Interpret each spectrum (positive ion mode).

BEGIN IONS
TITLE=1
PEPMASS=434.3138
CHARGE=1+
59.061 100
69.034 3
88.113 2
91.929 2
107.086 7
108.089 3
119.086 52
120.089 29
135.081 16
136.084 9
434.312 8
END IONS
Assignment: Small ions: 119.086 C9H11+, 107.086 C8H11+, 59.061 C2H7N2+. Formula candidates: C23H40N5O3+ (score 0.35, explains 88%). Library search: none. Retention 126 s.

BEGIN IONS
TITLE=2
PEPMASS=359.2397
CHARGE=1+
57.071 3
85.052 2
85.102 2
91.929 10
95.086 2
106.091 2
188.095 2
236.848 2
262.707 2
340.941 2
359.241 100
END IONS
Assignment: Ion formula C17H36NaO6+; adduct and structure open. This ion alone may not settle the call. Retention 937 s.

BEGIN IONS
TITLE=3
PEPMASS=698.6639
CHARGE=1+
57.071 8 C4H9+
59.061 8
60.045 32 C2H6NO+
74.061 36 C3H8NO+
74.097 100 C4H12N+
91.927 16
91.933 44
282.280 13 C18H36NO+
296.297 12 C19H38NO+
325.756 7
590.706 6
647.557 8
680.661 43 C43H86NO4+ loss of H2O
698.654 12
END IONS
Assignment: Likely formula C43H87NO5 ([M+H]+, ion C43H88NO5+). Likely class: Sphingolipids. (p = 0.89). Retention 891 s.

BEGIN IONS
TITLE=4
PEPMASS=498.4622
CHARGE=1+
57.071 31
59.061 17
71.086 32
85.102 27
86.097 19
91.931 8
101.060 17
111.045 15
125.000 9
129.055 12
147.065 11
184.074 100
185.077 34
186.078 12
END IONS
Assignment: Small ions: 86.097 C5H12N+, 85.102 C6H13+, 71.086 C5H11+, 59.061 C2H7N2+, 57.071 C4H9+. No formula scored well. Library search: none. Retention 220 s.

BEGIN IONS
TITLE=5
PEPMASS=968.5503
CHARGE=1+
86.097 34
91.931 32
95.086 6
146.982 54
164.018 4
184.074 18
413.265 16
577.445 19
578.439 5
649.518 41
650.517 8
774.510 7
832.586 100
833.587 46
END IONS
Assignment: Small ions: 95.086 C7H11+, 86.097 C5H12N+. No formula scored well. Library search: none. Retention 778 s.

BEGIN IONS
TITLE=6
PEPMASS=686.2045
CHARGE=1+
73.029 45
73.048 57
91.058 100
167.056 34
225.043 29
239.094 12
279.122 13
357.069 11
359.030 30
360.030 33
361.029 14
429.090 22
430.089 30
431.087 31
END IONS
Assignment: Likely siloxane background ion. (p = 0.95). Retention 314 s.

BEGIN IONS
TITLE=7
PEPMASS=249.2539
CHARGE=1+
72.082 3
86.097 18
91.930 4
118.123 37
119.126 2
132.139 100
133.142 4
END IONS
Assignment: Small ions: 132.139 C7H18NO+, 118.123 C6H16NO+. No formula scored well. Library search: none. Retention 795 s.

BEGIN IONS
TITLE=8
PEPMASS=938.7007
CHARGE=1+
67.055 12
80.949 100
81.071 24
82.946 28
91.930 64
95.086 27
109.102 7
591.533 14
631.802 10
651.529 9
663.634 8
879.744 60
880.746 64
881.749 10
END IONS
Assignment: Small ions: 109.102 C8H13+, 95.086 C7H11+, 81.071 C6H9+, 67.055 C5H7+. No formula scored well. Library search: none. Retention 988 s.

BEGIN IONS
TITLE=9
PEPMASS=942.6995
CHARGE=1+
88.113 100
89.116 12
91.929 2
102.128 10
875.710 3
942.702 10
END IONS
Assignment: Small ions: 102.128 C6H16N+, 88.113 C5H14N+. No formula scored well. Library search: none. Retention 957 s.

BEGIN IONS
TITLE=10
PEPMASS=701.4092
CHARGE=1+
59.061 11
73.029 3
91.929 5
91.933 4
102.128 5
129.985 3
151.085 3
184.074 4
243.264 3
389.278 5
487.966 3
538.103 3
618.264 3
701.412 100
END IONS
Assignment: Small ions: 102.128 C6H16N+, 73.029 C3H5O2+, 59.061 C2H7N2+. No formula scored well. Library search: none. Retention 785 s.

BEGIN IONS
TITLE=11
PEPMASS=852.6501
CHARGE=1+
86.097 31 C5H12N+
109.102 3
125.000 8 C2H6O4P+
146.982 31
184.074 100 C5H15NO4P+
578.527 3
579.523 2
600.498 2
758.049 2
783.573 20
784.572 14
785.578 2
794.605 13 C46H85NO7P+ loss of C3H6O
795.609 3
END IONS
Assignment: Ion formula probably C49H91NO8P+. Retention 778 s.

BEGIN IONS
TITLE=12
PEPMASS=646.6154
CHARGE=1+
82.066 7 C5H8N+
91.930 32
250.253 7 C17H32N+
252.271 6
262.253 100 C18H32N+
263.256 9
264.269 53 C18H34N+
265.271 10
280.264 6 C18H34NO+
491.730 6
514.356 6
610.597 9 C42H76NO+ loss of 2 H2O
628.600 32
629.607 11
END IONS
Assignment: Ion formula probably C42H80NO3+. This ion alone may not settle the call. (p = 0.65). Retention 846 s.

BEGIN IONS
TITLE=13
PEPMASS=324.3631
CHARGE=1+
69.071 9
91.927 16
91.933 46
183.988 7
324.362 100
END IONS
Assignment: Ion formula C22H46N+; adduct and structure open. This scan alone may not settle the call. Retention 829 s.

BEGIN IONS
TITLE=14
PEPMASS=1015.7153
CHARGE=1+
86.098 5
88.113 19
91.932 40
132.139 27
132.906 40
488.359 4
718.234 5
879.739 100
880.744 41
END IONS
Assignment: Small ions: 132.139 C7H18NO+, 88.113 C5H14N+. No formula scored well. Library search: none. Retention 989 s.

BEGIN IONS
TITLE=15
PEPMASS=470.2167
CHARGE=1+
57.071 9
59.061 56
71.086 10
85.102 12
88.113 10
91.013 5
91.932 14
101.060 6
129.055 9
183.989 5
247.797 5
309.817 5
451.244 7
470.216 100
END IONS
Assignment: Ion formula probably C24H33NNaO7+. This ion alone may not settle the call. Retention 116 s.

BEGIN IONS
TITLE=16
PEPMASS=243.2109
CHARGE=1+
81.071 14 C6H9+
90.977 12
95.086 17 C7H11+
107.086 13 C8H11+
107.967 30
109.102 16 C8H13+
113.060 11
121.102 13 C9H13+
133.101 11 C10H13+
135.117 17 C10H15+
147.117 23 C11H15+ loss of C7H12
149.133 11 C11H17+ loss of C7H10
161.133 23 C12H17+ loss of C6H10
243.211 100 C18H27+ (precursor)
END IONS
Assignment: Ion formula C18H27+; adduct and structure open. (p = 0.93). Retention 1037 s.
Structure candidates, most likely first: CC12CC=C3C4=C(CCCC4)CCC3C1CCC2 as [M+H]+: 0.26; CC12CCC3C4CCCC=C4CCC3C1CCC2O as [M+H-H2O]+: 0.07; something else: 0.67

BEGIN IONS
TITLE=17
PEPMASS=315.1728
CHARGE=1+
57.071 25 C4H9+
88.113 4
91.932 5
158.126 5
178.021 4
203.047 100 C8H12O4P+
204.051 4
213.269 4
232.928 6
243.059 4
259.110 85 C12H20O4P+ loss of C4H8
260.112 6
279.280 20
315.173 4 C16H28O4P+ (precursor)
END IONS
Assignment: Ion formula probably C16H28O4P+. This ion alone may not settle the call. (p = 0.71). Retention 179 s.

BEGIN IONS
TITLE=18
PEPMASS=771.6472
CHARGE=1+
57.071 7 C4H9+
59.061 15
69.071 5 C5H9+
71.086 6 C5H11+
81.071 7 C6H9+
83.086 4 C6H11+
91.932 23
95.086 15 C7H11+
97.102 5 C7H13+
109.102 5 C8H13+
367.336 7
399.362 7
467.410 4
771.648 100 C47H88NaO6+ (precursor)
END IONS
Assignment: Ion formula C47H88NaO6+; adduct and structure open. This ion alone may not settle the call. (p = 0.94). Retention 944 s.

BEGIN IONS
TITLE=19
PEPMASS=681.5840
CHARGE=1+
58.066 6 C3H8N+
59.061 10 C2H7N2+
70.066 54 C4H8N+
90.074 6
91.927 14
91.933 42
115.087 100 C5H11N2O+
264.268 12 C18H34N+
278.193 8 C20H24N+
351.301 9 C21H39N2O2+
367.853 8
428.257 8
463.707 8
681.576 41 C40H77N2O6+ (precursor)
END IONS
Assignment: Likely formula C40H76N2O6 ([M+H]+, ion C40H77N2O6+). (p = 0.70). Retention 748 s.
Structure candidates for C40H76N2O6 [M+H]+, most likely first: CCCCCCCCCCCCCC(CC(=O)NC(CCCN)C(=O)O)OC(=O)CC(O)CCCCCCCC1CC1CCCCCC: 0.30; CCCCCCCCCCCCCC(CC(=O)NC(CCCN)C(=O)O)OC(=O)C(O)CCCCCCCCC1CC1CCCCCC: 0.19; something else: 0.51

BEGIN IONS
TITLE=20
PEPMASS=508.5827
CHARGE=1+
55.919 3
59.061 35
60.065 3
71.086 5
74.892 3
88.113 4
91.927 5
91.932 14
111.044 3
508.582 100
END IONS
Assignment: Small ions: 88.113 C5H14N+, 71.086 C5H11+, 59.061 C2H7N2+. No formula scored well. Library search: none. Retention 800 s.

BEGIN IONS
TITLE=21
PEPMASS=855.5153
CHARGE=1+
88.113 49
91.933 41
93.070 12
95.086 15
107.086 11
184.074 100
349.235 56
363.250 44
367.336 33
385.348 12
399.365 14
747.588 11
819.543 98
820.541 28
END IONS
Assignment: Neutral losses: HCl to 819.543. Small ions: 107.086 C8H11+, 95.086 C7H11+, 93.070 C7H9+, 88.113 C5H14N+. No formula scored well. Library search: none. Retention 868 s.

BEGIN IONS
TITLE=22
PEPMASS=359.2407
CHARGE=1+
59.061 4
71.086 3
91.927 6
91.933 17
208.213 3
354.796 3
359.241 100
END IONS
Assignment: Ion formula C17H36NaO6+; adduct and structure open. This ion alone may not settle the call. Retention 720 s.

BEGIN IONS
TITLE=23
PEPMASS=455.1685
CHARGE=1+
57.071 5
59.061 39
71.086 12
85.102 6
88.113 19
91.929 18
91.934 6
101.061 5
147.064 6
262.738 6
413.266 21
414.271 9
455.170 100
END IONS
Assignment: Small ions: 101.061 C5H9O2+, 88.113 C5H14N+, 85.102 C6H13+, 71.086 C5H11+, 59.061 C2H7N2+, 57.071 C4H9+. No formula scored well. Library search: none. Retention 135 s.

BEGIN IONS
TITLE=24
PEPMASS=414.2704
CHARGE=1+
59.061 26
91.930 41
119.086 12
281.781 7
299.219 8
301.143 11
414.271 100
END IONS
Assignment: Ion formula probably C24H38NaO4+. What was isolated is the M+1 isotope of that ion. Retention 325 s.

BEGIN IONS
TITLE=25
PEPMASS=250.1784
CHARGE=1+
56.086 5
59.061 13
86.097 12 C5H12N+
91.931 15
118.123 35 C6H16NO+
132.139 88 C7H18NO+
133.142 10
149.024 40
245.111 7
250.178 100 C13H25NNaO2+ (precursor)
END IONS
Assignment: Likely formula C13H25NO2 ([M+Na]+, ion C13H25NNaO2+). This ion alone may not settle the call. (p = 0.76). Retention 120 s.

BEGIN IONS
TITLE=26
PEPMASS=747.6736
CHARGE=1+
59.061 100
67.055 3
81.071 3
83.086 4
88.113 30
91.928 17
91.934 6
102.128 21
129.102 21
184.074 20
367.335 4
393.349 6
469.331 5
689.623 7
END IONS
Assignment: Small ions: 102.128 C6H16N+, 88.113 C5H14N+, 59.061 C2H7N2+. No formula scored well. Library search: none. Retention 847 s.

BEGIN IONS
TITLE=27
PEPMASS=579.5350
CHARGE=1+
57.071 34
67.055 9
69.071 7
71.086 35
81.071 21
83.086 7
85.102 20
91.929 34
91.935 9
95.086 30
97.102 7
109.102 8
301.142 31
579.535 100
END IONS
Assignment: Small ions: 109.102 C8H13+, 97.102 C7H13+, 95.086 C7H11+, 85.102 C6H13+, 83.086 C6H11+, 81.071 C6H9+, 71.086 C5H11+, 69.071 C5H9+, 67.055 C5H7+, 57.071 C4H9+. No formula scored well. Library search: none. Retention 1040 s.

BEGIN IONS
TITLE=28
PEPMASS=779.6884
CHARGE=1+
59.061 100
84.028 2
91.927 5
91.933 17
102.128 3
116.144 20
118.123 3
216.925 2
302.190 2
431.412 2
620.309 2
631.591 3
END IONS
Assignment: Small ions: 116.144 C7H18N+, 59.061 C2H7N2+. No formula scored well. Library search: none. Retention 922 s.

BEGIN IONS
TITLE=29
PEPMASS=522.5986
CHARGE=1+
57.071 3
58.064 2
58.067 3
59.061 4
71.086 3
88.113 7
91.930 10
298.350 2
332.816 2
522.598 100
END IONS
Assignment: Ion formula C36H76N+; adduct and structure open. Retention 820 s.

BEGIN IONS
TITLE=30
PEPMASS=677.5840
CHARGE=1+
59.061 27 C2H7N2+
88.112 7 C5H14N+
91.932 30
102.128 13 C6H16N+
137.111 7
145.097 100 C6H13N2O2+
282.169 7
293.332 7
363.301 7 C22H39N2O2+
381.312 30 C22H41N2O3+
396.421 7 C26H54NO+
472.057 6
501.856 9
677.577 32
END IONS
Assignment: Ion formula probably C41H77N2O5+. This ion alone may not settle the call. (p = 0.80). Retention 826 s.

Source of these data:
Species: Homo sapiens
Mass spectrometer: Q-Exactive
Study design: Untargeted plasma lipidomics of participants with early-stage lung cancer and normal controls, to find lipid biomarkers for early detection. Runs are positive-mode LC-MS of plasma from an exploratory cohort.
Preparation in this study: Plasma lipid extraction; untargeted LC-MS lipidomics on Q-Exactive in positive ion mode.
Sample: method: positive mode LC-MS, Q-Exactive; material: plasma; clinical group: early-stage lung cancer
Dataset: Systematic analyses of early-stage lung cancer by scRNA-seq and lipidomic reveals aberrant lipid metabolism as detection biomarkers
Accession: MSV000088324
